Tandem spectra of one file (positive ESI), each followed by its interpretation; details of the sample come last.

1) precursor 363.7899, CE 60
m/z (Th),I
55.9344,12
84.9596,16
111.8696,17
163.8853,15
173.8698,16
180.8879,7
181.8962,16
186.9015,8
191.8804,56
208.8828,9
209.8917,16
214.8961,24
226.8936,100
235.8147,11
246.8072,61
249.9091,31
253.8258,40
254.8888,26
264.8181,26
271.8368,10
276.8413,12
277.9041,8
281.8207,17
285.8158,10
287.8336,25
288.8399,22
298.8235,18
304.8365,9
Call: Likely inorganic or metal-containing ion.

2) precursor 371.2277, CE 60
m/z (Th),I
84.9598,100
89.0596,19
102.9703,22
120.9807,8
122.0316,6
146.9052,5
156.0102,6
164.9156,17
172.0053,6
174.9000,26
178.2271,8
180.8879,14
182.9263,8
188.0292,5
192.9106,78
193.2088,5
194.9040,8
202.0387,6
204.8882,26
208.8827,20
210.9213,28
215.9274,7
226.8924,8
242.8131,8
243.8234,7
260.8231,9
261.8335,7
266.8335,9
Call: Composition C16H35O9+; not identified further. A better scan would help confirm this. Some main peaks are unassigned, so the spectrum may be mixed.

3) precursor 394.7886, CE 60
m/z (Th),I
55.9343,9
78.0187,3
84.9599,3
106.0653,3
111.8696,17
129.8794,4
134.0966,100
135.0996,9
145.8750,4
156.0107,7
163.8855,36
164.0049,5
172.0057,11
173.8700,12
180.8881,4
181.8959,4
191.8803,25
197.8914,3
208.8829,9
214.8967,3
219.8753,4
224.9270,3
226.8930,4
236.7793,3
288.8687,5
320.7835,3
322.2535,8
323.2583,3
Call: Likely inorganic or metal-containing ion.

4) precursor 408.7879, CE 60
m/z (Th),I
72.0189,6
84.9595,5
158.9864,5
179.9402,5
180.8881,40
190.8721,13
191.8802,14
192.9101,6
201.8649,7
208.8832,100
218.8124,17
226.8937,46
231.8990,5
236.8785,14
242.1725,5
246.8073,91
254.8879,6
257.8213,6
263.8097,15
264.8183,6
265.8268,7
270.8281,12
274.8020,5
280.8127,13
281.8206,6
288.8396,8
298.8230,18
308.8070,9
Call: Likely inorganic or metal-containing ion.

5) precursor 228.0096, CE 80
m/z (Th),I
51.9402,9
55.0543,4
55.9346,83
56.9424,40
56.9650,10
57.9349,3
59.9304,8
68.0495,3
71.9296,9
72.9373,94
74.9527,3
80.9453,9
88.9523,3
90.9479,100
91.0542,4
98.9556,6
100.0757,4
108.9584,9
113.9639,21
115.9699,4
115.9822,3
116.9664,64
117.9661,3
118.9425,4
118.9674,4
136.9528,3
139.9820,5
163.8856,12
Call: Likely inorganic or metal-containing ion.

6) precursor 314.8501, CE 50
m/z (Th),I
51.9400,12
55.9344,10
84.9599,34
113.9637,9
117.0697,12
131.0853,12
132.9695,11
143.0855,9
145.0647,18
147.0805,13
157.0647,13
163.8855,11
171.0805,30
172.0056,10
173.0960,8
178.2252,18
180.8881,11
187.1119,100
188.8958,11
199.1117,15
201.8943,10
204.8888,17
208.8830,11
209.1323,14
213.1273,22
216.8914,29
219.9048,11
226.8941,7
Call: Likely inorganic or metal-containing ion. A better scan would help confirm this.

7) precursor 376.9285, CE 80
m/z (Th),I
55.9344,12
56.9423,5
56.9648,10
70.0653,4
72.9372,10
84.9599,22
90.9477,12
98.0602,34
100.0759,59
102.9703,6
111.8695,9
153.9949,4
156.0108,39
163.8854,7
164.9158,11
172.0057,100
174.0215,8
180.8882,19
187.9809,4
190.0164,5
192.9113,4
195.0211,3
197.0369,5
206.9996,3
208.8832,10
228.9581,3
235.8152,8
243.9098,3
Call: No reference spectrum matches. Formula: undetermined. Small ions: 100.0759 C5H10NO+, 98.0602 C5H8NO+.

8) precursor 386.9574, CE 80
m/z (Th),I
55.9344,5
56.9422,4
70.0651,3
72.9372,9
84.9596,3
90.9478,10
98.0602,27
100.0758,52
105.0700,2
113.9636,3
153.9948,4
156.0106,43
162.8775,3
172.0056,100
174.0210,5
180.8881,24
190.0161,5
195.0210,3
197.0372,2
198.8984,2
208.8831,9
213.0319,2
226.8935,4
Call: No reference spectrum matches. Formula: undetermined. Small ions: 100.0758 C5H10NO+, 98.0602 C5H8NO+.

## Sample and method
Organism listed for the study: Homo sapiens
Title: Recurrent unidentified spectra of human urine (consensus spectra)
